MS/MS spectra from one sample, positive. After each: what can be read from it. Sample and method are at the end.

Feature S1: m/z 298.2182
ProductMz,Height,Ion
159.0666,376,
172.0761,575,C11H10NO+
173.0806,160,
175.0652,83,
176.0703,58,
185.0888,106,
186.0940,74,
194.9551,58,
198.0955,72,
200.1061,65,C13H14NO+ (C7H14 lost)
218.0651,58,
244.9270,59,
296.2008,157,
298.2144,1000,C20H28NO+ precursor
Annotation: Ion formula probably C20H28NO+. This scan alone may not settle the call. Confidence 0.79. RT = 254 s

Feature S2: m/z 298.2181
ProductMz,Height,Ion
144.0470,44,
159.0665,346,
160.0726,59,
172.0755,380,C11H10NO+
173.0836,56,
175.0642,49,
184.0727,99,
185.0833,45,
196.0718,82,
198.0914,125,C13H12NO+
200.1060,59,C13H14NO+ (C7H14 lost)
210.0942,77,
296.2027,68,
298.2167,1000,C20H28NO+ precursor
Annotation: Likely formula C20H27NO ([M+H]+, ion C20H28NO+). This scan alone may not settle the call. Confidence 0.70. RT = 258 s

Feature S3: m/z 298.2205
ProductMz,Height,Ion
159.0687,409,
160.0732,48,
172.0770,424,C11H10NO+
173.0830,81,
184.0765,44,C12H10NO+
185.0804,25,
186.0902,39,C12H12NO+
198.0928,32,C13H12NO+
296.2014,101,
298.2189,1000,C20H28NO+ precursor
Annotation: Tentatively CCCCCCCCC=CCc1cc(=O)c2ccccc2[nH]1 or a related isomer (C20H27NO, [M+H]+). Class: Quinolines and derivatives. Confidence 0.52. RT = 280 s.
Possible structures for C20H27NO [M+H]+ (probability): 0.52 CCCCCCCCC=CCc1cc(=O)c2ccccc2[nH]1; 0.06 2-[(E)-dec-1-enyl]-1-methylquinolin-4-one, CCCCCCCCC=Cc1cc(=O)c2ccccc2n1C; 0.04 2-octyl-1-prop-1-enylquinolin-4-one, CC=Cn1c(CCCCCCCC)cc(=O)c2ccccc21; 0.38 other

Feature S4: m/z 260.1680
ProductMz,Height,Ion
146.0613,134,C9H8NO+
147.0670,120,
174.0534,30,C10H8NO2+ (C6H14 lost)
175.0635,633,
176.0673,72,
186.0559,400,
187.0580,43,
188.0734,185,
189.0756,26,
201.0794,27,
202.0878,30,C12H12NO2+ (C4H10 lost)
258.1496,201,
260.1658,1000,C16H22NO2+ precursor
Annotation: Likely formula C16H21NO2 ([M+H]+, ion C16H22NO2+). Confidence 0.77. RT = 259 s.
Possible structures for C16H21NO2 [M+H]+ (probability): 0.38 2-heptyl-3-hydroxy-4(1H)-Quinolone, CCCCCCCc1nc2ccccc2c(O)c1O; 0.62 other

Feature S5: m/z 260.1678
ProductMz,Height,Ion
104.0469,19,
146.0591,140,C9H8NO+
147.0667,96,
159.0647,17,
175.0621,330,
176.0669,56,
186.0541,105,
187.0585,23,
188.0688,87,C11H10NO2+ (C5H12 lost)
189.0760,23,
201.0804,16,
202.0839,34,C12H12NO2+ (C4H10 lost)
258.1578,41,
260.1663,1000,C16H22NO2+ precursor
Annotation: [M+H]+ of C16H21NO2; best candidate, uncertain: 2-heptyl-3-hydroxy-4(1H)-Quinolone, CCCCCCCc1nc2ccccc2c(O)c1O. Confidence 0.53. RT = 266 s.
Possible structures for C16H21NO2 [M+H]+ (probability): 0.53 2-heptyl-3-hydroxy-4(1H)-Quinolone, CCCCCCCc1nc2ccccc2c(O)c1O; 0.47 other

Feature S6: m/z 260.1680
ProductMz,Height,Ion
146.0591,117,C9H8NO+
147.0671,97,
175.0627,547,
176.0664,76,
186.0561,336,
187.0599,59,
188.0728,134,C11H10NO2+ (C5H12 lost)
189.0760,33,
202.0854,36,C12H12NO2+ (C4H10 lost)
258.1501,197,
260.1658,1000,C16H22NO2+ precursor
Annotation: Likely formula C16H21NO2 ([M+H]+, ion C16H22NO2+). Confidence 0.77. RT = 257 s.
Possible structures for C16H21NO2 [M+H]+ (probability): 0.38 2-heptyl-3-hydroxy-4(1H)-Quinolone, CCCCCCCc1nc2ccccc2c(O)c1O; 0.62 other

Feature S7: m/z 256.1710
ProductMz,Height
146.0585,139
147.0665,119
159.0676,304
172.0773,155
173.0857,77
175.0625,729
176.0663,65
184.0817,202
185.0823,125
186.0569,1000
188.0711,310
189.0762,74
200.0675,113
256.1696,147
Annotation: Ion formula probably C17H22NO+. Possibly formed in the source. Some main peaks are unassigned, so the spectrum may be mixed. RT = 247 s

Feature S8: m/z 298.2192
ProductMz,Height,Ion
145.0520,37,
158.0599,40,C10H8NO+
159.0693,354,
160.0722,70,
162.0521,20,
172.0756,442,C11H10NO+
173.0839,81,
184.0749,48,C12H10NO+
186.0921,26,C12H12NO+
198.0903,58,C13H12NO+
296.2003,91,
298.2175,1000,C20H28NO+ precursor
Annotation: Tentatively CCCCCCCCC=CCc1cc(=O)c2ccccc2[nH]1 or a related isomer (C20H27NO, [M+H]+). Class: Quinolines and derivatives. Confidence 0.51. RT = 272 s.
Possible structures for C20H27NO [M+H]+ (probability): 0.51 CCCCCCCCC=CCc1cc(=O)c2ccccc2[nH]1; 0.06 2-[(E)-dec-1-enyl]-1-methylquinolin-4-one, CCCCCCCCC=Cc1cc(=O)c2ccccc2n1C; 0.04 2-octyl-1-prop-1-enylquinolin-4-one, CC=Cn1c(CCCCCCCC)cc(=O)c2ccccc21; 0.39 other

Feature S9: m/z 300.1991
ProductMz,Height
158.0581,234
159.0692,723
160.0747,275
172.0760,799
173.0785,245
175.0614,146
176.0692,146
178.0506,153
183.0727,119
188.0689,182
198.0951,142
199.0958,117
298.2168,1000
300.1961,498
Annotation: Probably not a sample metabolite as such: calcium adduct ion, CaC18H30N+. Confidence 0.54. RT = 260 s

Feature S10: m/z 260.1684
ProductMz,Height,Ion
146.0601,118,C9H8NO+
147.0688,128,
175.0640,662,
176.0668,71,
186.0555,45,
188.0718,103,C11H10NO2+ (C5H12 lost)
189.0774,29,
258.1492,26,
260.1658,1000,C16H22NO2+ precursor
Annotation: Likely formula C16H21NO2 ([M+H]+, ion C16H22NO2+). Confidence 0.78. RT = 253 s.
Possible structures for C16H21NO2 [M+H]+ (probability): 0.25 2-heptyl-3-hydroxy-4(1H)-Quinolone, CCCCCCCc1nc2ccccc2c(O)c1O; 0.75 other

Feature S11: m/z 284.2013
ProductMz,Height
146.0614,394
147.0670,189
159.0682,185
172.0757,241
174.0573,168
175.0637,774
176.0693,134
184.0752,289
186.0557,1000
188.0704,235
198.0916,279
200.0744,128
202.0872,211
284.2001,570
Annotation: Probably not a sample metabolite as such: calcium adduct ion, CaC13H30N3O+. Confidence 0.91. RT = 274 s

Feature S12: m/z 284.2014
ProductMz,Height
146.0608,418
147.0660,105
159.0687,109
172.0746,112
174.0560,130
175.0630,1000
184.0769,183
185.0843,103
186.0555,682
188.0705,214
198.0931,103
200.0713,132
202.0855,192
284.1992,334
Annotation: Probably not a sample metabolite as such: calcium adduct ion, CaC13H30N3O+. Confidence 0.91. RT = 278 s

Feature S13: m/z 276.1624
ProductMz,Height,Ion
146.0616,68,C9H8NO+
147.0693,79,
159.0678,319,
173.0797,76,
175.0620,736,
176.0666,186,
178.0526,126,
186.0900,193,C12H12NO+ (C4H10O2 lost)
188.0716,206,C11H10NO2+ (C5H12O lost)
200.1008,65,
202.0880,235,C12H12NO2+ (C4H10O lost)
273.2119,90,
274.1797,1000,
276.1665,244,
Annotation: Likely formula C16H21NO3 ([M+H]+, ion C16H22NO3+). Class: Quinolines and derivatives. This scan alone may not settle the call. Confidence 0.77. RT = 245 s.
Possible structures (probability): 0.11 2-heptyl-1,3-dihydroxyquinolin-4-one, CCCCCCCc1c(O)c(=O)c2ccccc2n1O as [M+H]+; 0.09 1-hydroxy-2-(7-hydroxyheptyl)quinolin-1-ium-4-ol, OCCCCCCCc1cc(O)c2ccccc2[n+]1O as [M+H]+; 0.09 3-hydroxy-2-(7-hydroxyheptyl)-1H-quinolin-4-one, OCCCCCCCc1nc2ccccc2c(O)c1O as [M+H]+ (in silico); 0.71 other

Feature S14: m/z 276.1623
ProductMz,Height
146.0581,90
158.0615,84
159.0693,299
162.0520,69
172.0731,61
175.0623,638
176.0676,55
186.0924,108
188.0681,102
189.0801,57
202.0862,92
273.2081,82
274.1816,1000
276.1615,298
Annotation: Ion formula C16H22NO3+; adduct and structure open. This scan alone may not settle the call. RT = 247 s

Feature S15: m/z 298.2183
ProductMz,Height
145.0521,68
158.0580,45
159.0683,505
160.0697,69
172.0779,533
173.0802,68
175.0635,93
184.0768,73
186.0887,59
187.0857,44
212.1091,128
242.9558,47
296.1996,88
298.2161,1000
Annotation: Ion formula C20H28NO+; adduct and structure open. RT = 264 s

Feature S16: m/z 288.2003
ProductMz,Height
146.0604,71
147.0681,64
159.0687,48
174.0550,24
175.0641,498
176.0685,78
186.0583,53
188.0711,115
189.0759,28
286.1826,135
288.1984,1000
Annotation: Probably not a sample metabolite as such: magnesium adduct ion, MgC14H29N2ONa+. Confidence 0.58. RT = 276 s

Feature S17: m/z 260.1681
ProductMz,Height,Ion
146.0616,83,C9H8NO+
147.0671,88,
175.0634,597,
176.0664,82,
186.0539,118,
188.0710,93,C11H10NO2+ (C5H12 lost)
189.0767,34,
258.1504,76,
260.1656,1000,C16H22NO2+ precursor
Annotation: Likely formula C16H21NO2 ([M+H]+, ion C16H22NO2+). Confidence 0.77. RT = 255 s.
Possible structures for C16H21NO2 [M+H]+ (probability): 0.25 2-heptyl-3-hydroxy-4(1H)-Quinolone, CCCCCCCc1nc2ccccc2c(O)c1O; 0.75 other

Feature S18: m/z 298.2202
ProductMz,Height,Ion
158.0593,40,C10H8NO+
159.0682,456,
160.0720,69,
172.0755,449,C11H10NO+
173.0803,120,
184.0766,65,C12H10NO+
185.0834,35,
186.0905,30,C12H12NO+
198.0919,56,C13H12NO+
199.0957,29,
200.1058,25,C13H14NO+ (C7H14 lost)
210.0922,31,
296.2021,68,
298.2175,1000,C20H28NO+ precursor
Annotation: Ion formula probably C20H28NO+. This scan alone may not settle the call. Confidence 0.75. RT = 274 s

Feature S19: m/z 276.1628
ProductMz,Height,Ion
146.0593,120,C9H8NO+
147.0669,73,
159.0676,339,
160.0703,64,
162.0547,53,C9H8NO2+
172.0769,132,C11H10NO+
175.0629,788,
176.0655,147,
186.0904,101,C12H12NO+ (C4H10O2 lost)
188.0704,166,C11H10NO2+ (C5H12O lost)
189.0795,69,
202.0860,154,C12H12NO2+ (C4H10O lost)
274.1819,1000,
276.1633,188,
Annotation: Likely formula C16H21NO3 ([M+H]+, ion C16H22NO3+). Class: Quinolines and derivatives. This scan alone may not settle the call. Confidence 0.80. RT = 253 s.
Possible structures (probability): 0.11 2-heptyl-1,3-dihydroxyquinolin-4-one, CCCCCCCc1c(O)c(=O)c2ccccc2n1O as [M+H]+; 0.09 1-hydroxy-2-(7-hydroxyheptyl)quinolin-1-ium-4-ol, OCCCCCCCc1cc(O)c2ccccc2[n+]1O as [M+H]+; 0.09 3-hydroxy-2-(7-hydroxyheptyl)-1H-quinolin-4-one, OCCCCCCCc1nc2ccccc2c(O)c1O as [M+H]+ (in silico); 0.71 other

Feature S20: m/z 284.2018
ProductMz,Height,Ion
146.0616,191,C9H8NO+
158.0628,156,
159.0680,628,
162.0536,152,
172.0742,297,C11H10NO+
175.0620,388,
183.0679,211,
184.0775,1000,C12H10NO+
185.0813,242,
186.0599,379,
188.0705,158,
198.0915,922,C13H12NO+ (C6H14 lost)
212.1076,214,C14H14NO+ (C5H12 lost)
284.1989,478,C19H26NO+ precursor
Annotation: Likely formula C19H25NO ([M+H]+, ion C19H26NO+). Confidence 0.76. RT = 264 s

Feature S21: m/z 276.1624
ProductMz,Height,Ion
146.0619,86,
147.0660,61,
159.0682,51,
173.0784,44,
175.0630,1000,
176.0647,108,
188.0702,146,C11H10NO2+ (C5H12O lost)
189.0770,46,
202.0855,96,C12H12NO2+ (C4H10O lost)
273.2054,118,
274.1815,721,
276.1628,203,
Annotation: Likely formula C16H21NO3 ([M+H]+, ion C16H22NO3+). Class: Quinolines and derivatives. Confidence 0.90. RT = 256 s.
Possible structures (probability): 0.14 2-heptyl-1,3-dihydroxyquinolin-4-one, CCCCCCCc1c(O)c(=O)c2ccccc2n1O as [M+H]+; 0.11 1-hydroxy-2-(7-hydroxyheptyl)quinolin-1-ium-4-ol, OCCCCCCCc1cc(O)c2ccccc2[n+]1O as [M+H]+; 0.11 3-hydroxy-2-(7-hydroxyheptyl)-1H-quinolin-4-one, OCCCCCCCc1nc2ccccc2c(O)c1O as [M+H]+ (in silico); 0.64 other

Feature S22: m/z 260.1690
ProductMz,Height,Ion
146.0602,78,C9H8NO+
147.0685,106,
175.0645,586,
176.0675,60,
186.0573,32,
188.0716,83,C11H10NO2+ (C5H12 lost)
260.1668,1000,
Annotation: Likely formula C16H21NO2 ([M+H]+, ion C16H22NO2+). Confidence 0.78. RT = 247 s.
Possible structures for C16H21NO2 [M+H]+ (probability): 0.25 2-heptyl-3-hydroxy-4(1H)-Quinolone, CCCCCCCc1nc2ccccc2c(O)c1O; 0.75 other

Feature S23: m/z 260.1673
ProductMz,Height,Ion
130.0713,33,
146.0634,101,
147.0695,103,
175.0635,620,
176.0679,80,
186.0539,132,
188.0700,107,C11H10NO2+ (C5H12 lost)
260.1663,1000,C16H22NO2+ precursor
Annotation: Likely formula C16H21NO2 ([M+H]+, ion C16H22NO2+). Confidence 0.78. RT = 270 s.
Possible structures for C16H21NO2 [M+H]+ (probability): 0.38 2-heptyl-3-hydroxy-4(1H)-Quinolone, CCCCCCCc1nc2ccccc2c(O)c1O; 0.62 other

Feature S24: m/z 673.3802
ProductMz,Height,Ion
169.0461,138,C6H10NaO4+
170.9992,150,
211.1282,220,C10H20NaO3+
288.2046,138,
315.1031,472,
333.1275,122,
341.2122,134,
371.6753,165,
381.2600,870,
382.2659,571,
473.2325,130,
503.2459,441,
527.3129,402,C26H48NaO9+
673.3752,1000,C32H58NaO13+ precursor
Annotation: Ion formula probably C32H58NaO13+. This scan alone may not settle the call. Confidence 0.76. RT = 272 s.
Possible structures for C32H58O13 [M+Na]+ (probability): 0.28 Rha-Rha-C10-C10, CCCCCCCC(CC(=O)O)OC(=O)CC(CCCCCCC)OC1OC(C)C(O)C(O)C1OC1OC(C)C(O)C(O)C1O; 0.07 CCCCCCCC(CC(=O)O)OC(=O)CC(CCCCCCC)OC1OC(C)C(O)C(OC2OC(C)C(O)C(O)C2O)C1O; 0.06 CCCCCCCC(CC(=O)O)OC(=O)CC(CCCCCCC)OC1(OC2OC(C)C(O)C(O)C2O)COC(C)C(O)C1O; 0.59 other

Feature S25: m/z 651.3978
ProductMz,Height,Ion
95.0836,183,
97.0640,105,C6H9O+
111.0787,88,C7H11O+
129.0548,111,C6H9O3+
135.1154,186,C10H15+
136.1216,102,
137.0589,92,C8H9O2+
153.1279,1000,C10H17O+
154.1284,83,
171.1390,640,C10H19O2+
172.1418,138,
260.1740,65,
359.2703,70,
649.4153,68,
Annotation: Likely formula C32H58O13 ([M+H]+, ion C32H59O13+). Class: Fatty Acyls. Confidence 0.81. RT = 279 s.
Possible structures for C32H58O13 [M+H]+ (probability): 0.30 CCCCCCCC(CC(=O)O)OC(=O)CC(CCCCCCC)OC1OC(C)C(O)C(OC2OC(C)C(O)C(O)C2O)C1O; 0.29 Rha-Rha-C10-C10, CCCCCCCC(CC(=O)O)OC(=O)CC(CCCCCCC)OC1OC(C)C(O)C(O)C1OC1OC(C)C(O)C(O)C1O; 0.41 other

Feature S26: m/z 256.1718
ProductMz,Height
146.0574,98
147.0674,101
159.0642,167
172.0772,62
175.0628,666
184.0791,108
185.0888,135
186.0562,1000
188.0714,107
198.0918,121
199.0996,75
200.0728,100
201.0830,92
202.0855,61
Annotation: Probably not a sample metabolite as such: calcium adduct ion, CaC13H28O2+. Possibly formed in the source. Confidence 0.89. RT = 246 s

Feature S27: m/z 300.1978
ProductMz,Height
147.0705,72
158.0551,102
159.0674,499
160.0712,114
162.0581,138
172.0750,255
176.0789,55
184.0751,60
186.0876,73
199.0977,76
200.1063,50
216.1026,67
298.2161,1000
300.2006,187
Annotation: Likely formula C19H25NO2 ([M+H]+, ion C19H26NO2+). Some main peaks are unassigned, so the spectrum may be mixed. RT = 262 s

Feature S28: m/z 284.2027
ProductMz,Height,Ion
146.0594,299,C9H8NO+
158.0609,178,C10H8NO+
159.0692,913,
160.0743,139,
172.0760,292,C11H10NO+
174.0550,124,
175.0627,510,
176.0702,114,
184.0765,241,C12H10NO+
186.0691,177,
188.0726,100,
198.0916,167,C13H12NO+ (C6H14 lost)
212.1108,104,
284.1989,1000,C19H26NO+ precursor
Annotation: Ion formula probably C19H26NO+. Confidence 0.51. RT = 268 s

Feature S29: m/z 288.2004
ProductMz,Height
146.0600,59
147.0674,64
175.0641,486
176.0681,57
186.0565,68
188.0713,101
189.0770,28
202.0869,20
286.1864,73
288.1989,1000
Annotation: Probably not a sample metabolite as such: magnesium adduct ion, MgC14H29N2ONa+. Confidence 0.58. RT = 280 s

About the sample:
Source: Pseudomonas aeruginosa
Instrument: microTOF LC
Study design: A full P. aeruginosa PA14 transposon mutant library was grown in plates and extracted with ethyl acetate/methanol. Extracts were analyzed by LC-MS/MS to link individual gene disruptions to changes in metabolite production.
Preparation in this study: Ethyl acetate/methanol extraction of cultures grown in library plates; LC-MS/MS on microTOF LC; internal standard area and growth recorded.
Strain: PA14
Genotype: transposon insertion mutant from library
Extract: ethyl acetate/methanol
Project: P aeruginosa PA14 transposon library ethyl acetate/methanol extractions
Keywords: proteomics
